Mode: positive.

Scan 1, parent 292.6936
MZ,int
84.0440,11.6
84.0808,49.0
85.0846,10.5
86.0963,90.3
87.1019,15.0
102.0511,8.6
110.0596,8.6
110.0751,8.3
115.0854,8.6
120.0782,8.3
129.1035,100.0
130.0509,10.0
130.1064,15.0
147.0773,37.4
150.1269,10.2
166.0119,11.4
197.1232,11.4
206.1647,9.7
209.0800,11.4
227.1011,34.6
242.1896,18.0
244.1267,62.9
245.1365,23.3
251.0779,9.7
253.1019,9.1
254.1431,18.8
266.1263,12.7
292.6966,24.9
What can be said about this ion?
Low-mass fragments fit 86.0963 C5H12N+, 84.0808 C5H10N+, 84.0440 C4H6NO+. Possible markers: 86.0963 (leucine or isoleucine immonium), 84.0808 (lysine or pipecolate immonium). Retention 2.1 min.

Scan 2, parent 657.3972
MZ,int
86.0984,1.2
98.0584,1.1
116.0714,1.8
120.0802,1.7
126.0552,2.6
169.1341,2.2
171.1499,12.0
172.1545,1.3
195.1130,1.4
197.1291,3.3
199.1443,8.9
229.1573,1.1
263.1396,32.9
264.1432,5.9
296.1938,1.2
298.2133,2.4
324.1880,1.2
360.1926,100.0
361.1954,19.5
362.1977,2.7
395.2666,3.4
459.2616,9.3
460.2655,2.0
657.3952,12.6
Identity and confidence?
Likely CC(C)C(N)C(=O)NC(C(=O)NC(C(=O)N1CCCC1C(=O)N1CCCC1C(=O)NC(Cc1ccccc1)C(=O)O)C(C)C)C(C)C or a close isomer (C34H52N6O7, [M+H]+). (p = 0.72). Retention 2.7 min.
Peak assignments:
171.1499 C9H19N2O+
199.1443 C10H19N2O2+
263.1396 C14H19N2O3+
459.2616 C24H35N4O5+
657.3952 C34H53N6O7+ (precursor)
Ranked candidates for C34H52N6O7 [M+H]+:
0.72 CC(C)C(N)C(=O)NC(C(=O)NC(C(=O)N1CCCC1C(=O)N1CCCC1C(=O)NC(Cc1ccccc1)C(=O)O)C(C)C)C(C)C
0.28 something else

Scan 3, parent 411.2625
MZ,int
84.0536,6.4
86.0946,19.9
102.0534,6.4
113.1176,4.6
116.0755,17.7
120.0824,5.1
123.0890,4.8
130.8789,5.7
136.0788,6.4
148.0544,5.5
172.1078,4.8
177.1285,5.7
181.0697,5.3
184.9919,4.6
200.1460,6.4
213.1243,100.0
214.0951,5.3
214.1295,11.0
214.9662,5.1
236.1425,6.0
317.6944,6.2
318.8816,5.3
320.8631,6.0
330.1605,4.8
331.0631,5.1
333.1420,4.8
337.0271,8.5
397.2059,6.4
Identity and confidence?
[M+H]+ of C20H34N4O5; a weak lead is CC(C)C(N)C(=O)NC(C(=O)N1CCCC1C(=O)N1CCCC1C(=O)O)C(C)C or something close to it. A better scan would help confirm this. (p = 0.54). Retention 2.0 min.
Peak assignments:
172.1078 C7H14N3O2+
213.1243 C10H17N2O3+
236.1425 C17H18N+
Ranked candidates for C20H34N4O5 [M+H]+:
0.54 CC(C)C(N)C(=O)NC(C(=O)N1CCCC1C(=O)N1CCCC1C(=O)O)C(C)C
0.46 something else

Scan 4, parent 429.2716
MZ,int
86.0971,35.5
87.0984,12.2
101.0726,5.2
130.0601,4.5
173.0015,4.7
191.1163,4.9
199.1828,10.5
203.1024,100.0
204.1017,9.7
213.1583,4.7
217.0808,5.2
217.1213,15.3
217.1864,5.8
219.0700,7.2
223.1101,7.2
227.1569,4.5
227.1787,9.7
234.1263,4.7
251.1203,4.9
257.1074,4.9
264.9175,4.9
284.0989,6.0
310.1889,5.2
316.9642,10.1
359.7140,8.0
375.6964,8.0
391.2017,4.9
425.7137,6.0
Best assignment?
Tentative composition C20H37N4O6+. (p = 0.57). Retention 1.8 min.
Peak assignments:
86.0971 C5H12N+
130.0601 C4H8N3O2+
191.1163 C11H15N2O+
203.1024 C8H15N2O4+
204.1017 C12H14NO2+
213.1583 C11H21N2O2+
217.0808 C8H13N2O5+
217.1213 C14H17O2+
223.1101 C16H15O+
227.1787 C17H23+
234.1263 C17H16N+
310.1889 C19H24N3O+

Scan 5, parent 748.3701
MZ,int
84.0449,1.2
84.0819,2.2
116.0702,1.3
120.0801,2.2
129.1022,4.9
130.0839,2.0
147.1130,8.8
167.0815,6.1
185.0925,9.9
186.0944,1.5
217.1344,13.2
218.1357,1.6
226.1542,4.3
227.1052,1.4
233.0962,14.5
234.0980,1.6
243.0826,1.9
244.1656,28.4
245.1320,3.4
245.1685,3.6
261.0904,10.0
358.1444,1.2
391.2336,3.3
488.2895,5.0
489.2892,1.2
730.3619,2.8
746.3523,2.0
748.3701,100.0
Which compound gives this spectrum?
Likely CSCCC(NC(=O)C(N)CCC(=O)O)C(=O)N1CCCC1C(=O)NC(Cc1ccccc1)C(=O)N1CCCC1C(=O)NC(CCCCN)C(=O)O or a close isomer (C35H53N7O9S, [M+H]+). (p = 0.75). Retention 2.4 min.
Peak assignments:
84.0449 C4H6NO+
116.0702 C5H10NO2+
120.0801 C8H10N+
129.1022 C6H13N2O+
147.1130 C6H15N2O2+
167.0815 C8H11N2O2+
185.0925 C8H13N2O3+
226.1542 C11H20N3O2+
244.1656 C11H22N3O3+
730.3619 C35H52N7O8S+
748.3701 C35H54N7O9S+ (precursor)
Ranked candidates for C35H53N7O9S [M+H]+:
0.75 CSCCC(NC(=O)C(N)CCC(=O)O)C(=O)N1CCCC1C(=O)NC(Cc1ccccc1)C(=O)N1CCCC1C(=O)NC(CCCCN)C(=O)O
0.25 something else

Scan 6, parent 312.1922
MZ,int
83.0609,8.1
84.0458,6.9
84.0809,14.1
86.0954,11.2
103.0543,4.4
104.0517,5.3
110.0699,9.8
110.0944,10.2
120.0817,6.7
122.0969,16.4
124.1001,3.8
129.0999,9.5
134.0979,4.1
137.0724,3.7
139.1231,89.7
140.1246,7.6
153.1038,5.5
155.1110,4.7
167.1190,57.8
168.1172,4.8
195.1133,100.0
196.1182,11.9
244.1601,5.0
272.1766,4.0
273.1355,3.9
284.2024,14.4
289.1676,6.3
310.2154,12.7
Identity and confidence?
Low-mass fragments fit 139.1231 C8H15N2+, 122.0969 C8H12N+, 120.0817 C8H10N+, 86.0954 C5H12N+, 84.0809 C5H10N+, 83.0609 C4H7N2+. Retention 2.3 min.

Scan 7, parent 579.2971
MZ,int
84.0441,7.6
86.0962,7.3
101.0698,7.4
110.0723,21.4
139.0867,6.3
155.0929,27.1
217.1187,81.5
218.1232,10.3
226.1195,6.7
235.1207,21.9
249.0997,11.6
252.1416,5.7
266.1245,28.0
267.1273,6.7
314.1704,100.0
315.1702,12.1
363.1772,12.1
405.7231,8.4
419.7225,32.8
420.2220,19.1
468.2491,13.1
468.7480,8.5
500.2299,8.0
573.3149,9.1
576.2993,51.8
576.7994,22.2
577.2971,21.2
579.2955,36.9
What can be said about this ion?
Low-mass fragments fit 101.0698 C4H9N2O+, 86.0962 C5H12N+, 84.0441 C4H6NO+. Retention 2.2 min.

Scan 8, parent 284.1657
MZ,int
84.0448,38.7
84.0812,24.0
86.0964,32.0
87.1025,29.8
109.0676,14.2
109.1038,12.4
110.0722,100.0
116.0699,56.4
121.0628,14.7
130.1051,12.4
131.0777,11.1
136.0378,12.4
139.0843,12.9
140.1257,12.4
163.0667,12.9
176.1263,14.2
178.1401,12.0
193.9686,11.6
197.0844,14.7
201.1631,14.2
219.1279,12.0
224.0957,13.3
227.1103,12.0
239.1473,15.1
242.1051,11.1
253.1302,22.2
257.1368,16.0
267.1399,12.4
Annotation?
Tentative composition C18H22NO2+. A better scan would help confirm this. Retention 1.7 min.

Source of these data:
Study organism: Homo sapiens
Acquired on: maXis
Strain: Clostridium sp. 7 2 43FAA
Method: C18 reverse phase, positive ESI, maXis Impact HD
Extract: SPE, 100% methanol elution
Medium: tryptic soy broth
Setting: anaerobic
Material: culture supernatant
Study: HMP cultures full set
Repository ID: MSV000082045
